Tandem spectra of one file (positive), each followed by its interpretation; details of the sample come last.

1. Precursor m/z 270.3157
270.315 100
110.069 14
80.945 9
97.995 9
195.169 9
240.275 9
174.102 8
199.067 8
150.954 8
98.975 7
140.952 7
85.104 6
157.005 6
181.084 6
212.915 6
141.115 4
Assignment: Best ion formula, uncertain: C18H40N+. It comes off at 311 s.

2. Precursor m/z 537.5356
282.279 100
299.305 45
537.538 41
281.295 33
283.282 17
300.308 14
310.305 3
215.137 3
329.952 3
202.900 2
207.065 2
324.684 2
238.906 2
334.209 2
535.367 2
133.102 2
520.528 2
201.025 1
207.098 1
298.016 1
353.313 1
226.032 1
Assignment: Tentatively N-[2-(hexadecanoylamino)ethyl]hexadecanamide, CCCCCCCCCCCCCCCC(=O)NCCNC(=O)CCCCCCCCCCCCCCC or a related isomer (C34H68N2O2, [M+H]+). A better scan would help confirm this. Confidence 0.63. It comes off at 447 s.
Ranked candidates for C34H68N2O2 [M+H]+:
- N-[2-(hexadecanoylamino)ethyl]hexadecanamide, CCCCCCCCCCCCCCCC(=O)NCCNC(=O)CCCCCCCCCCCCCCC, p=0.63
- something else, p=0.37
Fragment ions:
- 281.295 = C18H37N2+
- 282.279 = C18H36NO+
- 299.305 = C18H39N2O+
- 537.538 = C34H69N2O2+ (precursor)

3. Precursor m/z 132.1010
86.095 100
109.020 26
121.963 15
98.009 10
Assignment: Ion C6H14NO2+, likely [M+H]+ of C6H13NO2; structure open. Confidence 0.84. It comes off at 547 s.
Ranked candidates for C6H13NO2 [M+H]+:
- Isoleucine, CCC(C)C(N)C(=O)O, p=0.30
- something else, p=0.70
Fragment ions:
- 86.095 = C5H12N+

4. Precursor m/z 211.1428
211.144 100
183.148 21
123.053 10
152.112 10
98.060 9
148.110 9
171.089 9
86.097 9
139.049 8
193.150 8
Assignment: Ion formula C11H19N2O2+; adduct and structure open. A better scan would help confirm this. Confidence 0.96. It comes off at 510 s.
Ranked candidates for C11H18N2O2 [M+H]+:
- Cyclo(proline-leucine), CC(C)CC1NC(=O)C2CCCN2C1=O, p=0.06
- 3-butan-2-yl-6-cyclopropylpiperazine-2,5-dione, CCC(C)C1NC(=O)C(C2CC2)NC1=O, p=0.05
- CCCCC1NC(=O)C2CCCN2C1=O, p=0.03
- something else, p=0.86
Fragment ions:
- 86.097 = C5H12N+
- 98.060 = C5H8NO+
- 139.049 = C6H7N2O2+
- 183.148 = C10H19N2O+
- 211.144 = C11H19N2O2+ (precursor)

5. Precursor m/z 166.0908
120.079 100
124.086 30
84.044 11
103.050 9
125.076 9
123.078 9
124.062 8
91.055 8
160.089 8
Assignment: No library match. No confident formula. It comes off at 571 s.

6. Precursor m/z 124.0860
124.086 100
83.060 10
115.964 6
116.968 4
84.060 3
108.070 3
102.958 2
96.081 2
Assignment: Ion formula C6H10N3+; adduct and structure open. A better scan would help confirm this. It comes off at 495 s.

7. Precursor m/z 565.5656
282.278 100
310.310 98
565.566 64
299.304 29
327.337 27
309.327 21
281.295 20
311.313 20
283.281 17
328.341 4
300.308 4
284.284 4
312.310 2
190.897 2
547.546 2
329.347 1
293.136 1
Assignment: Likely N-[2-(hexadecanoylamino)ethyl]octadecanamide, CCCCCCCCCCCCCCCCCC(=O)NCCNC(=O)CCCCCCCCCCCCCCC or a close isomer (C36H72N2O2, [M+H]+). Likely class: Fatty Acyls. Confidence 0.73. It comes off at 574 s.
Ranked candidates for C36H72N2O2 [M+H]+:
- N-[2-(hexadecanoylamino)ethyl]octadecanamide, CCCCCCCCCCCCCCCCCC(=O)NCCNC(=O)CCCCCCCCCCCCCCC, p=0.73
- something else, p=0.27
Fragment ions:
- 281.295 = C18H37N2+
- 282.278 = C18H36NO+
- 299.304 = C18H39N2O+
- 309.327 = C20H41N2+
- 310.310 = C20H40NO+
- 327.337 = C20H43N2O+
- 565.566 = C36H73N2O2+ (precursor)

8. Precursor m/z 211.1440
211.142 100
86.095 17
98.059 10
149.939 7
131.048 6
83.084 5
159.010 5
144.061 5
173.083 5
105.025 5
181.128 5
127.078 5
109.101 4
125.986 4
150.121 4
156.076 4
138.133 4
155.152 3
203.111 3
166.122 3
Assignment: Ion C11H19N2O2+, likely [M+H]+ of C11H18N2O2; structure open. It comes off at 283 s.

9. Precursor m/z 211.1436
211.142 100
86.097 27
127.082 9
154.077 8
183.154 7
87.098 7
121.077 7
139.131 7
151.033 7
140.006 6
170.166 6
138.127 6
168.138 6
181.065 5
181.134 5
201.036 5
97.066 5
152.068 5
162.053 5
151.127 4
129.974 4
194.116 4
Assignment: Ion C11H19N2O2+, likely [M+H]+ of C11H18N2O2; structure open. It comes off at 249 s.

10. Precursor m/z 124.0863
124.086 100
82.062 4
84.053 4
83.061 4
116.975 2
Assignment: Best ion formula, uncertain: C6H10N3+. It comes off at 475 s.

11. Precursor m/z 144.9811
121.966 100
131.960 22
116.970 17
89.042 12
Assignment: Best ion formula, uncertain: C2H7ClO3P+. A better scan would help confirm this. Much of the strong signal is not assigned to this ion. It comes off at 553 s.

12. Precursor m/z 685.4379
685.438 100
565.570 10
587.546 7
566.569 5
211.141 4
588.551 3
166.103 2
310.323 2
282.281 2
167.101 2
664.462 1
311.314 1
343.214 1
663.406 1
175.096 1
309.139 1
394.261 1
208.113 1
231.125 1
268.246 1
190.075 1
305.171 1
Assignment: Best ion formula, uncertain: C42H63NaO4P+. A better scan would help confirm this. It comes off at 575 s.

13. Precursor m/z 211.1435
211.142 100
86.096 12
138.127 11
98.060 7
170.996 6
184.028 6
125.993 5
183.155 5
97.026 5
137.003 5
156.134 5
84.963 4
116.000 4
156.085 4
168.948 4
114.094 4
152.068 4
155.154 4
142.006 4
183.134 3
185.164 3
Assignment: Tentatively Cyclo(proline-leucine), CC(C)CC1NC(=O)C2CCCN2C1=O or a related isomer (C11H18N2O2, [M+H]+). It comes off at 221 s.

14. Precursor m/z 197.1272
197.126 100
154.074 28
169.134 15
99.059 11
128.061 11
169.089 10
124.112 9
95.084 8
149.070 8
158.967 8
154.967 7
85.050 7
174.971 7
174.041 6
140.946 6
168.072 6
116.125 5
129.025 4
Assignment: Ion C10H17N2O2+, likely [M+H]+ of C10H16N2O2; structure open. A better scan would help confirm this. Confidence 0.80. It comes off at 238 s.
Fragment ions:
- 95.084 = C7H11+
- 124.112 = C8H14N+
- 128.061 = C10H8+•
- 149.070 = C8H9N2O+
- 154.074 = C7H10N2O2+•
- 169.134 = C9H17N2O+
- 197.126 = C10H17N2O2+ (precursor)

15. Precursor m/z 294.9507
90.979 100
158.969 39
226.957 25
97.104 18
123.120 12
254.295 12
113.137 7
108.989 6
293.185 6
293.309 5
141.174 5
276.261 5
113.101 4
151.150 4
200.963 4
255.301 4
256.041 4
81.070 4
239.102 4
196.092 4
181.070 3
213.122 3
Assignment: Likely inorganic or metal-containing ion. Confidence 0.80. It comes off at 601 s.

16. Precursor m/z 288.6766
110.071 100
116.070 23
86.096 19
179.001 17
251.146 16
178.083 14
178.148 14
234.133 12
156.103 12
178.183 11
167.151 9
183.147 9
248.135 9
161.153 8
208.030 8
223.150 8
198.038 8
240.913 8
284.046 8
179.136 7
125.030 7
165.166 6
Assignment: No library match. No confident formula. By mass alone: 86.096 C5H12N+. Often a marker: 86.096 (leucine or isoleucine immonium); isomers are possible. It comes off at 217 s.

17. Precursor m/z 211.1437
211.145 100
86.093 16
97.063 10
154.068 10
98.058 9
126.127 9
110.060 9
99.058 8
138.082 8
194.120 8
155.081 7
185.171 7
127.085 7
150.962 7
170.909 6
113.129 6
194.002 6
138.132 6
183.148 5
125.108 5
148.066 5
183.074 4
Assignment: Ion C11H19N2O2+, likely [M+H]+ of C11H18N2O2; structure open. It comes off at 343 s.

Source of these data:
Organism listed for the study: Homo sapiens
Mass spectrometer: maXis
Preparation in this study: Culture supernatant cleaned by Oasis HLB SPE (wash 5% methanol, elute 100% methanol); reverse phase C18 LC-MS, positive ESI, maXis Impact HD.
Medium: tryptic soy broth
Setting: aerobic
Material: culture supernatant
Method: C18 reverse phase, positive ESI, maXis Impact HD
Extract: SPE, 100% methanol elution
Strain: Streptococcus sp. OBRC6
Project: HMP cultures full set
